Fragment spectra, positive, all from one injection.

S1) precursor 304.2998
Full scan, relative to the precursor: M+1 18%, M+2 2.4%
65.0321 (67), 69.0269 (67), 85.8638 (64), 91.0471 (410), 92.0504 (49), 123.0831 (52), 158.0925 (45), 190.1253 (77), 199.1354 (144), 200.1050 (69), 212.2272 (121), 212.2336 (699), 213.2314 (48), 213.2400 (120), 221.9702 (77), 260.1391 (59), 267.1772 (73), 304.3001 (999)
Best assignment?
Ion formula probably C21H38N+. Some main peaks are unassigned, so the spectrum may be mixed. It comes off at 12.4 min. Energy setting: 15.

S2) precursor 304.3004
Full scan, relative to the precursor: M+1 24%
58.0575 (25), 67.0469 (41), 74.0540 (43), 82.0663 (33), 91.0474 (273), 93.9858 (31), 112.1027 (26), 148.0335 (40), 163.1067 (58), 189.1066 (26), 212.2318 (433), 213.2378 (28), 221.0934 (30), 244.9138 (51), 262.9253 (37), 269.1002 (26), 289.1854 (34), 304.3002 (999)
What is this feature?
Ion formula C21H38N+; adduct and structure open. This scan alone may not settle the call. It comes off at 12.5 min. Energy setting: 15.

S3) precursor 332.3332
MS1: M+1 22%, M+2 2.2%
91.0472 (153), 240.2658 (504, C16H34N+ (loss of C7H8)), 241.2695 (58), 332.3325 (999, C23H42N+ (precursor))
Which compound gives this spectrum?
Likely Benzyl-dimethyl-tetradecylammonium, CCCCCCCCCCCCCC[N+](C)(C)Cc1ccccc1 or a close isomer (C23H42N, [M]+). Class: Benzene and substituted derivatives. This scan alone may not settle the call. It comes off at 12.3 min. Energy setting: 15.
Structure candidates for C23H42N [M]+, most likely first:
  Benzyl-dimethyl-tetradecylammonium, CCCCCCCCCCCCCC[N+](C)(C)Cc1ccccc1, p=0.90
  none of these, p=0.10

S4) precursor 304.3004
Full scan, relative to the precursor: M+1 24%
91.0472 (259), 125.0668 (30), 127.0482 (41), 182.0725 (37), 187.0878 (28), 192.1349 (50), 195.0727 (29), 212.2341 (633, C14H30N+ (loss of C7H8)), 214.2368 (27), 229.0309 (45), 243.1077 (31), 247.1365 (29), 260.2307 (29), 261.2176 (40), 262.1949 (37), 266.9994 (68), 290.1023 (49), 304.3019 (999, C21H38N+ (precursor))
What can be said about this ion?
[M]+ of C21H38N; a weak lead is Benzododecinium, CCCCCCCCCCCC[N+](C)(C)Cc1ccccc1 or something close to it. It comes off at 12.5 min. Energy setting: 15.
Structure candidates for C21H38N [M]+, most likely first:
  Benzododecinium, CCCCCCCCCCCC[N+](C)(C)Cc1ccccc1, p=0.56
  none of these, p=0.44

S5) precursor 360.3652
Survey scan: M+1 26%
91.0467 (133), 91.1081 (30), 91.1265 (31), 92.0503 (38), 134.8774 (38), 179.1785 (50, C13H23+ (loss of C12H23N)), 195.0880 (36), 216.1360 (35), 226.1255 (32), 253.9548 (28), 262.9486 (24), 268.2995 (481, C18H38N+ (loss of C7H8)), 269.3011 (82), 312.8665 (26), 314.3901 (24), 337.6627 (21), 343.3808 (28), 360.3650 (999, C25H46N+ (precursor))
Annotation?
[M]+ of C25H46N; a weak lead is Cetalkonium, CCCCCCCCCCCCCCCC[N+](C)(C)Cc1ccccc1 or something close to it. Class: Benzene and substituted derivatives. This scan alone may not settle the call. It comes off at 12.4 min. Energy setting: 15.
Structure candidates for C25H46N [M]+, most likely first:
  Cetalkonium, CCCCCCCCCCCCCCCC[N+](C)(C)Cc1ccccc1, p=0.58
  none of these, p=0.42

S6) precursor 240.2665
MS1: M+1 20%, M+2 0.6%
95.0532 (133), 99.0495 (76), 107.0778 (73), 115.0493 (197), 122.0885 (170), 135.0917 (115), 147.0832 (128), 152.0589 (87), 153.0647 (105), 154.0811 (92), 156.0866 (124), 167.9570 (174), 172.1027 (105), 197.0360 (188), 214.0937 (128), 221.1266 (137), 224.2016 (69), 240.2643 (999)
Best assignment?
Ion formula C16H34N+; adduct and structure open. May be an in-source fragment. Some main peaks are unassigned, so the spectrum may be mixed. It comes off at 12.4 min. Energy setting: 15.

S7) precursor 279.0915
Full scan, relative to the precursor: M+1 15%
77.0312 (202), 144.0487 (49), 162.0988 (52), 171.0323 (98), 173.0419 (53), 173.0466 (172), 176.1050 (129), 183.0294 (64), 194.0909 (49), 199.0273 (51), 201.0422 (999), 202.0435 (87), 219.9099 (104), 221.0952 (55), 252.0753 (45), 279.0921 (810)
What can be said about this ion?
Ion formula C18H16OP+; adduct and structure open. Some main peaks are unassigned, so the spectrum may be mixed. It comes off at 12.3 min. Energy setting: 15.

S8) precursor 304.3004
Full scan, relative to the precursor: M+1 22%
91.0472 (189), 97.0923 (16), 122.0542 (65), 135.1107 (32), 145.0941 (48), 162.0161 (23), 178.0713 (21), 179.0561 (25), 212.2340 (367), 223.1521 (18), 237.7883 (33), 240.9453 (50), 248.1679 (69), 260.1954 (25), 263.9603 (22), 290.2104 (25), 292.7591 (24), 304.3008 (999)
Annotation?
Ion formula C21H38N+; adduct and structure open. This scan alone may not settle the call. It comes off at 12.4 min. Energy setting: 15.

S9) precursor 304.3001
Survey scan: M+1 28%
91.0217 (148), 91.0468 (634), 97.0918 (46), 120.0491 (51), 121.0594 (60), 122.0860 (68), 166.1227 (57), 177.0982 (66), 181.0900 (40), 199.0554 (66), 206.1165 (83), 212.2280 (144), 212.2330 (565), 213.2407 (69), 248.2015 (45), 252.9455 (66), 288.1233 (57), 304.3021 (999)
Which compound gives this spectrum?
Ion formula probably C21H38N+. This scan alone may not settle the call. Some main peaks are unassigned, so the spectrum may be mixed. It comes off at 12.3 min. Energy setting: 15.

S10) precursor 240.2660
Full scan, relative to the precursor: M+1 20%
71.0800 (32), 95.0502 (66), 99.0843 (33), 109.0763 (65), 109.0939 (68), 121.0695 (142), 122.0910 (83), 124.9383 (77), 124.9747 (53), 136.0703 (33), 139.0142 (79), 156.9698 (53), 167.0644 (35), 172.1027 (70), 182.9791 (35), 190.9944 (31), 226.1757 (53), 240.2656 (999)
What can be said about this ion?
Ion formula C16H34N+; adduct and structure open. May be an in-source fragment. It comes off at 12.4 min. Energy setting: 15.

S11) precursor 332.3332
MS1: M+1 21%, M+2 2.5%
91.0470 (192), 92.0510 (32), 240.2659 (498, C16H34N+ (loss of C7H8)), 241.2711 (80), 332.3330 (999, C23H42N+ (precursor))
What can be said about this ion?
Likely Benzyl-dimethyl-tetradecylammonium, CCCCCCCCCCCCCC[N+](C)(C)Cc1ccccc1 or a close isomer (C23H42N, [M]+). Class: Benzene and substituted derivatives. This scan alone may not settle the call. It comes off at 12.4 min. Energy setting: 15.
Structure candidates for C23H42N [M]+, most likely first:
  Benzyl-dimethyl-tetradecylammonium, CCCCCCCCCCCCCC[N+](C)(C)Cc1ccccc1, p=0.89
  none of these, p=0.11

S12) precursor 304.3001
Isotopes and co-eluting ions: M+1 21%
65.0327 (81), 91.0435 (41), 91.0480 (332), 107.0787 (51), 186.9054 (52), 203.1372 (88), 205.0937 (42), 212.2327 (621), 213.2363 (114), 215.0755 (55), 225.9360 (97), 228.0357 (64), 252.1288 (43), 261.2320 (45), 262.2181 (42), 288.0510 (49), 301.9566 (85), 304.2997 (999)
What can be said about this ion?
Ion formula probably C21H38N+. Some main peaks are unassigned, so the spectrum may be mixed. It comes off at 12.3 min. Energy setting: 15.

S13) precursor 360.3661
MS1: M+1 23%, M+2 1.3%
67.0551 (31, C5H7+), 91.0464 (131), 162.0593 (19), 239.2144 (42), 268.2983 (432, C18H38N+ (loss of C7H8)), 269.2985 (109), 308.1777 (19), 316.1908 (21), 318.2903 (18), 338.1698 (20), 346.8700 (18), 360.3654 (999)
Identity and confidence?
[M]+ of C25H46N; a weak lead is Cetalkonium, CCCCCCCCCCCCCCCC[N+](C)(C)Cc1ccccc1 or something close to it. This scan alone may not settle the call. It comes off at 12.3 min. Energy setting: 15.
Structure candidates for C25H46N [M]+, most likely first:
  Cetalkonium, CCCCCCCCCCCCCCCC[N+](C)(C)Cc1ccccc1, p=0.56
  none of these, p=0.44

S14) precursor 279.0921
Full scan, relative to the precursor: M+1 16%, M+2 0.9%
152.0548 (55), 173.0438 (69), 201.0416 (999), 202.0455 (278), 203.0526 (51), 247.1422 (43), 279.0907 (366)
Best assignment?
[M+H]+ of C18H15OP, probably Triphenylphosphine oxide, O=P(c1ccccc1)(c1ccccc1)c1ccccc1. Some main peaks are unassigned, so the spectrum may be mixed. It comes off at 12.4 min. Energy setting: 15.

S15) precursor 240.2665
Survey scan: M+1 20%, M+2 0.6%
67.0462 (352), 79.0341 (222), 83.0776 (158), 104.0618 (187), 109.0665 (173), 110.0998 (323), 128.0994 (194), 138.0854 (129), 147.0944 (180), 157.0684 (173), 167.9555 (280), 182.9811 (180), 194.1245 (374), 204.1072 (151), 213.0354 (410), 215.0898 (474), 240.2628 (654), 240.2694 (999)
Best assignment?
Ion formula C16H34N+; adduct and structure open. May be an in-source fragment. Some main peaks are unassigned, so the spectrum may be mixed. It comes off at 12.5 min. Energy setting: 15.

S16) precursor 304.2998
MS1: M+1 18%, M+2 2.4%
58.0575 (41), 72.1059 (62), 91.0471 (446), 92.0502 (170), 105.0637 (81), 126.0838 (60), 163.1108 (58), 192.0621 (48), 200.9057 (55), 205.1730 (53), 212.2340 (929, C14H30N+ (loss of C7H8)), 213.2314 (90), 225.1548 (46), 233.1027 (51), 240.2700 (70, C16H34N+ (loss of C5H4)), 264.0920 (53), 288.3267 (62), 304.2993 (999, C21H38N+ (precursor))
What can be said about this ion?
[M]+ of C21H38N; a weak lead is Benzododecinium, CCCCCCCCCCCC[N+](C)(C)Cc1ccccc1 or something close to it. It comes off at 12.4 min. Energy setting: 15.
Structure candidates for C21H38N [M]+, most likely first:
  Benzododecinium, CCCCCCCCCCCC[N+](C)(C)Cc1ccccc1, p=0.32
  none of these, p=0.68

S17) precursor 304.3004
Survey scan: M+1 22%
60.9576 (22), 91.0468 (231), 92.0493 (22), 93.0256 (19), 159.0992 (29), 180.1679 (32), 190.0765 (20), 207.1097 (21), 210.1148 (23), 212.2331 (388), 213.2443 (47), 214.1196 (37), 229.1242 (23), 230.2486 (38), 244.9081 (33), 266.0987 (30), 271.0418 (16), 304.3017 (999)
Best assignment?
Ion formula probably C21H38N+. It comes off at 12.5 min. Energy setting: 15.

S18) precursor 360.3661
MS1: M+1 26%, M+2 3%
65.0320 (21), 91.0471 (143), 114.0306 (24), 199.2498 (26), 219.1412 (29), 242.9265 (35), 256.1288 (18), 268.2983 (442, C18H38N+ (loss of C7H8)), 269.2964 (46), 269.3035 (37), 269.3095 (23), 310.1599 (85), 360.3651 (999, C25H46N+ (precursor))
Identity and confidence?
[M]+ of C25H46N; a weak lead is Cetalkonium, CCCCCCCCCCCCCCCC[N+](C)(C)Cc1ccccc1 or something close to it. This scan alone may not settle the call. It comes off at 12.5 min. Energy setting: 15.
Structure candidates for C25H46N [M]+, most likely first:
  Cetalkonium, CCCCCCCCCCCCCCCC[N+](C)(C)Cc1ccccc1, p=0.57
  none of these, p=0.43

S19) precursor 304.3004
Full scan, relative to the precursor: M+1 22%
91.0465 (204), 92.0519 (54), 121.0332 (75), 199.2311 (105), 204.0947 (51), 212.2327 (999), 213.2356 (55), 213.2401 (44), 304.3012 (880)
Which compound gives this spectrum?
Ion formula C21H38N+; adduct and structure open. This scan alone may not settle the call. It comes off at 12.4 min. Energy setting: 15.

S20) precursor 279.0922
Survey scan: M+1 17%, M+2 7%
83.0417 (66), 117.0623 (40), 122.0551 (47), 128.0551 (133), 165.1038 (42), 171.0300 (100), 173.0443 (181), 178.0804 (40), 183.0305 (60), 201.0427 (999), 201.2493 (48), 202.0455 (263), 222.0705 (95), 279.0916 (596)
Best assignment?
Ion formula probably C18H16OP+. This scan alone may not settle the call. Some main peaks are unassigned, so the spectrum may be mixed. It comes off at 12.4 min. Energy setting: 15.

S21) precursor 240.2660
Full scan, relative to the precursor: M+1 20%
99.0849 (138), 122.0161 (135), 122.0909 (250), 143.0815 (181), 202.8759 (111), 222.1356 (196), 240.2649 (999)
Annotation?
Ion formula C16H34N+; adduct and structure open. May be an in-source fragment. It comes off at 12.4 min. Energy setting: 15.

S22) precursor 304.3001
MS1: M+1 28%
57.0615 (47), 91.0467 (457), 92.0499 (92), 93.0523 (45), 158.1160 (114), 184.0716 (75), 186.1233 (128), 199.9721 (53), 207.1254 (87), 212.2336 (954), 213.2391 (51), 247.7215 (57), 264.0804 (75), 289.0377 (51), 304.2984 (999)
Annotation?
Ion formula probably C21H38N+. This scan alone may not settle the call. Some main peaks are unassigned, so the spectrum may be mixed. It comes off at 12.3 min. Energy setting: 15.

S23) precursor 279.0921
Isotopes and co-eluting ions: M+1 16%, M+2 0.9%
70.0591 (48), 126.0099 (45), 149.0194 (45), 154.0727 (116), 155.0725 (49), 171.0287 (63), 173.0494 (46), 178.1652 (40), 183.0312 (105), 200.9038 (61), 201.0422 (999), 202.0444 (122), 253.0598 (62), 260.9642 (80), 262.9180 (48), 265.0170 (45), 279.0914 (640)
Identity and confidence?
Ion formula probably C18H16OP+. This scan alone may not settle the call. Some main peaks are unassigned, so the spectrum may be mixed. It comes off at 12.4 min. Energy setting: 15.

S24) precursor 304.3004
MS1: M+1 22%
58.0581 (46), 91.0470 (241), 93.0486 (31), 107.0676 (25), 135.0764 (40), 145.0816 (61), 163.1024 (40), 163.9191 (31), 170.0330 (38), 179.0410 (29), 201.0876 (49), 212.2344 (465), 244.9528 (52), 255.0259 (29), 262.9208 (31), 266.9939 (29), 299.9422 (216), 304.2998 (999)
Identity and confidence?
[M]+ of C21H38N; a weak lead is Benzododecinium, CCCCCCCCCCCC[N+](C)(C)Cc1ccccc1 or something close to it. It comes off at 12.4 min. Energy setting: 15.

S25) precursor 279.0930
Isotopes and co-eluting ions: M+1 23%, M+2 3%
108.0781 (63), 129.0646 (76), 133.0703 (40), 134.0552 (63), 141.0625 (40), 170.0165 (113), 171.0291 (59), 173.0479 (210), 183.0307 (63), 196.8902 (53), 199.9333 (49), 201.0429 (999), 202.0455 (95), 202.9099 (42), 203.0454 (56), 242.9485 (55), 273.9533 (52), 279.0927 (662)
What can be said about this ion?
Ion formula probably C18H16OP+. This scan alone may not settle the call. Some main peaks are unassigned, so the spectrum may be mixed. It comes off at 12.5 min. Energy setting: 15.

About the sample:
MS platform: Waters SYNAPT G2-S
